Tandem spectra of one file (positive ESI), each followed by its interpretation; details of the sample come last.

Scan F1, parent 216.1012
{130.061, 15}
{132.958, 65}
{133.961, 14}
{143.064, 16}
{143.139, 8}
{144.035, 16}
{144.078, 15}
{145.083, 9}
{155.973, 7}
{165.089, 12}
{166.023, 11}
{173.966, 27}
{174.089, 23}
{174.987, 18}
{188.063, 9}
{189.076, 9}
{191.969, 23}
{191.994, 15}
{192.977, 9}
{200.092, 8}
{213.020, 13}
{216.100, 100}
Tentative composition C13H14NO2+. This scan alone may not settle the call. Some main peaks are unassigned, so the spectrum may be mixed. Eluted at 4.3 min.

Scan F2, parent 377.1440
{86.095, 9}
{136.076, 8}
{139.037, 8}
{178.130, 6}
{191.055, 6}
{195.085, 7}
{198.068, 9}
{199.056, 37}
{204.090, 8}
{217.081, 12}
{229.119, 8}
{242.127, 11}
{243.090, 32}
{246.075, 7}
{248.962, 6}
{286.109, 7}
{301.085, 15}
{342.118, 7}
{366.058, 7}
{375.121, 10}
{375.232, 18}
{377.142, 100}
The ion is C17H21N4O6+. This scan alone may not settle the call. Eluted at 3.9 min.

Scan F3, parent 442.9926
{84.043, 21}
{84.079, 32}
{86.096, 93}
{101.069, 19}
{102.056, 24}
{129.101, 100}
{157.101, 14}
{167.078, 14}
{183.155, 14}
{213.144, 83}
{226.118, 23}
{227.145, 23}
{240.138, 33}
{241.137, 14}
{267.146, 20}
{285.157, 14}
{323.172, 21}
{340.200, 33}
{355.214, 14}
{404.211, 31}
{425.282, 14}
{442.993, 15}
Small ions: 157.101 C12H13+, 86.096 C5H12N+. Formula: undetermined. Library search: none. Eluted at 3.6 min.

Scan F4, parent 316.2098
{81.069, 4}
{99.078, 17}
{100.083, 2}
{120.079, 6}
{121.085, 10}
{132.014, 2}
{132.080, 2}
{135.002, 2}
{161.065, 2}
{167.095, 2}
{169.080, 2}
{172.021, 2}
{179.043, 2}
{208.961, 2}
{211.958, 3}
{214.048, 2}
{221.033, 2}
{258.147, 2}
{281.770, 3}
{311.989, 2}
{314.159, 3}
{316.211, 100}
Tentative composition C16H30NO5+. This scan alone may not settle the call. Eluted at 4.3 min.

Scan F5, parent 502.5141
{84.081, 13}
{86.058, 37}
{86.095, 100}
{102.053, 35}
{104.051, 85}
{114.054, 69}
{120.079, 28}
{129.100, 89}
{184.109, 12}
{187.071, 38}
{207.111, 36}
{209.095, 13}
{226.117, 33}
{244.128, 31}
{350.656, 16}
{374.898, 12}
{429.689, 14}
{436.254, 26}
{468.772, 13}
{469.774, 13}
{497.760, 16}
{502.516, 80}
Small ions: 120.079 C8H10N+, 114.054 C5H8NO2+, 86.095 C5H12N+, 84.081 C5H10N+. Formula: undetermined. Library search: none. Eluted at 4.4 min.

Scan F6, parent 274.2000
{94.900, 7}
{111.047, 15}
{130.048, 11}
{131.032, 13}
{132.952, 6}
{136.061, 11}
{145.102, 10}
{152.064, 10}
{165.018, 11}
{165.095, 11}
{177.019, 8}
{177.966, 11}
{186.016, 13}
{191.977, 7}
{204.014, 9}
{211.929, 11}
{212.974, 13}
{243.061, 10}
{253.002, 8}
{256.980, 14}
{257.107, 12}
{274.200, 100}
Tentative composition C14H28NO4+. This scan alone may not settle the call. Some main peaks are unassigned, so the spectrum may be mixed. Eluted at 4.6 min.

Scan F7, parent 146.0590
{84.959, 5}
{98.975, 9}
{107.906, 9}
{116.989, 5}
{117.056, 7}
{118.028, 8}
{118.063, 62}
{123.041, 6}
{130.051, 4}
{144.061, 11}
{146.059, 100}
The ion is C9H8NO+. This scan alone may not settle the call. Eluted at 4.4 min.

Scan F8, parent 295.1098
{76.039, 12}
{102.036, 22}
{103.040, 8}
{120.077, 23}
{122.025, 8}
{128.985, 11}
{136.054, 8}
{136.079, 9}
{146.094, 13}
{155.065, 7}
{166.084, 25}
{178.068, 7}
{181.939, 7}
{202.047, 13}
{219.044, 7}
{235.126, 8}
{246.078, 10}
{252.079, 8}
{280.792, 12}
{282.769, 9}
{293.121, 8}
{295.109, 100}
Tentative composition C14H19N2O3S+. This scan alone may not settle the call. Eluted at 4.5 min.

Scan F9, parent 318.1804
{81.069, 15} C6H9+
{86.097, 31} C5H12N+
{99.079, 45} C6H11O+
{130.049, 3}
{130.062, 5}
{132.076, 5} C4H10N3O2+
{134.005, 3}
{140.086, 4}
{143.074, 4}
{159.091, 10} C10H11N2+
{184.125, 4}
{188.070, 35} C11H10NO2+
{189.069, 5} C15H9+
{208.121, 4}
{233.060, 4}
{262.309, 4}
{285.005, 4}
{306.174, 6}
{308.140, 4}
{316.132, 6}
{316.210, 100}
{318.181, 48} C17H24N3O3+ precursor
Tentative composition C17H24N3O3+. Estimated probability 0.58. Eluted at 4.2 min.

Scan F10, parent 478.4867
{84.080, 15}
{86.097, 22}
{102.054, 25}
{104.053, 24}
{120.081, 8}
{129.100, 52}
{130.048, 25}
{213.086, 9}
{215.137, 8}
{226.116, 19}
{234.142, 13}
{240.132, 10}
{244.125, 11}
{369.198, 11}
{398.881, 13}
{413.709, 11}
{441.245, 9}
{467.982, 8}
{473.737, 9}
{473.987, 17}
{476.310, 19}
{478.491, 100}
Small ions: 120.081 C8H10N+, 102.054 C4H8NO2+, 86.097 C5H12N+, 84.080 C5H10N+. Formula: undetermined. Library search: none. Eluted at 4.2 min.

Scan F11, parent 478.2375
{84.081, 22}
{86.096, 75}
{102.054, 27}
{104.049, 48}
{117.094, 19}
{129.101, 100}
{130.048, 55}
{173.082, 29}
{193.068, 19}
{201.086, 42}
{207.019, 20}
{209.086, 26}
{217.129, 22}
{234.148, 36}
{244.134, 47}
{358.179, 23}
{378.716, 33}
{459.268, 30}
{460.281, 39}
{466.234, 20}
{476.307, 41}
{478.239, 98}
Small ions: 130.048 C5H8NO3+, 104.049 C7H6N+, 102.054 C4H8NO2+, 86.096 C5H12N+, 84.081 C5H10N+. Formula: undetermined. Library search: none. Eluted at 4.2 min.

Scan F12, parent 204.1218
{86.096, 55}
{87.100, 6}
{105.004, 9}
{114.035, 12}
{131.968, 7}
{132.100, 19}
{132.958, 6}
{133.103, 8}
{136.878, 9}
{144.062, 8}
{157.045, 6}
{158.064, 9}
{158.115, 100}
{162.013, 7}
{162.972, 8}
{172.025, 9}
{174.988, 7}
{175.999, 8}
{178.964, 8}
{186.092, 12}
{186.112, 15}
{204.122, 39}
Tentative composition C9H18NO4+. Eluted at 4.2 min.

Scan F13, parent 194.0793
{76.039, 100} C2H6NO2+
{84.081, 9}
{91.053, 69} C7H7+ benzyl/tropylium
{111.005, 5}
{112.990, 7}
{135.044, 27} C8H7O2+ (loss of C2H5NO)
{150.049, 7}
{157.008, 6}
{170.006, 7}
{171.987, 13}
{173.985, 17}
{181.986, 6}
{194.080, 31} C10H12NO3+ precursor
Likely Phenylacetylglycine, O=C(O)CNC(=O)Cc1ccccc1 (C10H11NO3, [M+H]+). Estimated probability 0.89. Eluted at 3.7 min.
Ranked candidates for C10H11NO3 [M+H]+: Phenylacetylglycine, O=C(O)CNC(=O)Cc1ccccc1, p=89% | not listed, p=11%

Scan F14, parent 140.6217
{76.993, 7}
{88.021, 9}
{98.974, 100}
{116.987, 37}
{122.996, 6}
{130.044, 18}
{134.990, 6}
Reads as inorganic or metal-containing ion. Estimated probability 0.80. Eluted at 4.0 min.

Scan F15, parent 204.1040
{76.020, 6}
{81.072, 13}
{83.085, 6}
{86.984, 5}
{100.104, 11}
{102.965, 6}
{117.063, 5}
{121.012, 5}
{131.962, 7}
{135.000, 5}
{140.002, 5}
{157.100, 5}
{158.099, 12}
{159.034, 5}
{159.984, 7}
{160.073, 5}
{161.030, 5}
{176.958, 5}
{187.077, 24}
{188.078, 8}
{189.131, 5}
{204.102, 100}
Mass differences fit NH3 to 187.077. Small ions: 83.085 C6H11+. Formula: undetermined. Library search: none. Eluted at 4.4 min.

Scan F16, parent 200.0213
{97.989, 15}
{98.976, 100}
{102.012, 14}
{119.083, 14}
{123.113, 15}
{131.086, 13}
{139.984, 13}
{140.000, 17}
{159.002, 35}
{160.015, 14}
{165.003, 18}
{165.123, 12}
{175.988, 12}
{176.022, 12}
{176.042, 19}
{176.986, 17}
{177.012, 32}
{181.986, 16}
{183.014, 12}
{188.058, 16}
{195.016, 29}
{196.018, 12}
Likely calcium adduct ion: CaC6H10NO4+. This scan alone may not settle the call. Estimated probability 0.93. Eluted at 4.5 min.

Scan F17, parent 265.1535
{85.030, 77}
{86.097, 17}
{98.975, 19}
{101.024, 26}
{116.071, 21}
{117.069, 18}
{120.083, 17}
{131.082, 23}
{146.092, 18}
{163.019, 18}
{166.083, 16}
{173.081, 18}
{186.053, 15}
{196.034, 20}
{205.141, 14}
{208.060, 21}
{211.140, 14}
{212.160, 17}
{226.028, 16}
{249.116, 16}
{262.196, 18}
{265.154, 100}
Tentative composition C14H21N2O3+. This scan alone may not settle the call. Some main peaks are unassigned, so the spectrum may be mixed. Eluted at 3.6 min.

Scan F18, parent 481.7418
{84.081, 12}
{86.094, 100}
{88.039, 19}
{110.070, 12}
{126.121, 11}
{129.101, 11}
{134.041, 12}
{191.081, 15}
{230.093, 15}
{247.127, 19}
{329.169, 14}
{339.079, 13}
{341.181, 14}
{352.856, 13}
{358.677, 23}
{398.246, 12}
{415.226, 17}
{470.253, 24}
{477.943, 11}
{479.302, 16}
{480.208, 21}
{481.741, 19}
Small ions: 88.039 C3H6NO2+, 84.081 C5H10N+. Formula: undetermined. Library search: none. Eluted at 4.3 min.

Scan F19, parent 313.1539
{81.068, 15}
{97.063, 3}
{99.080, 8} C6H11O+
{120.045, 3}
{120.080, 100} C8H10N+
{121.083, 10}
{126.035, 3}
{136.053, 2}
{144.104, 2}
{157.043, 3}
{166.046, 3}
{166.089, 11}
{170.086, 4}
{202.892, 3}
{219.990, 3}
{223.096, 6}
{229.064, 4}
{243.138, 4}
{261.107, 4}
{268.121, 6}
{292.083, 3}
{313.150, 17} C18H21N2O3+ precursor
[M+H]+ of C18H20N2O3; a weak lead is Phe-Phe, NC(Cc1ccccc1)C(=O)NC(Cc1ccccc1)C(=O)O or something close to it. Estimated probability 0.56. Eluted at 4.3 min.
Ranked candidates for C18H20N2O3 [M+H]+: Phe-Phe, NC(Cc1ccccc1)C(=O)NC(Cc1ccccc1)C(=O)O, p=56% | Cc1ccc(NC(=O)NC(Cc2ccccc2)C(=O)O)cc1C, p=3% | not listed, p=41%

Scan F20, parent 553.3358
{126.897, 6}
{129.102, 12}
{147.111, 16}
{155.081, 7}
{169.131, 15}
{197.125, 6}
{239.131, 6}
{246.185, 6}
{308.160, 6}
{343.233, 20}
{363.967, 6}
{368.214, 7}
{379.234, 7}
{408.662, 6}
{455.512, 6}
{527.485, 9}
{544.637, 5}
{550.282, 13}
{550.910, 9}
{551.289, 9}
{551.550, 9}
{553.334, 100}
Small ions: 129.102 C6H13N2O+. Formula: undetermined. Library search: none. Eluted at 3.7 min.

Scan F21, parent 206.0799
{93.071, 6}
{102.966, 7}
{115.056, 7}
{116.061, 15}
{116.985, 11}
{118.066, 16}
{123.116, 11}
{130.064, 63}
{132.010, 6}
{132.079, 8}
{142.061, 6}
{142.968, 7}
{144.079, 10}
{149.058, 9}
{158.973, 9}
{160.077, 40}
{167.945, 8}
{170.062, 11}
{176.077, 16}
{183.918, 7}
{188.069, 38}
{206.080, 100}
Ion C11H12NO3+, likely [M+H]+ of C11H11NO3; structure open. Eluted at 4.3 min.

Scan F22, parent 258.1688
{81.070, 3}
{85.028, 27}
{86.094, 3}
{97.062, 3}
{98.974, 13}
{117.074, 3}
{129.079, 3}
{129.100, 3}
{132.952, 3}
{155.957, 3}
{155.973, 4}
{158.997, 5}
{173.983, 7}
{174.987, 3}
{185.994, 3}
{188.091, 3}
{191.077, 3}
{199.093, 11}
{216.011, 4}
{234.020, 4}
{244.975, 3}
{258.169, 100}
Tentative composition C13H24NO4+. Eluted at 3.8 min.

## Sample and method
Organism or sample type: Mus musculus
Acquired on: maXis
Project: CalTech murine model autism study
MassIVE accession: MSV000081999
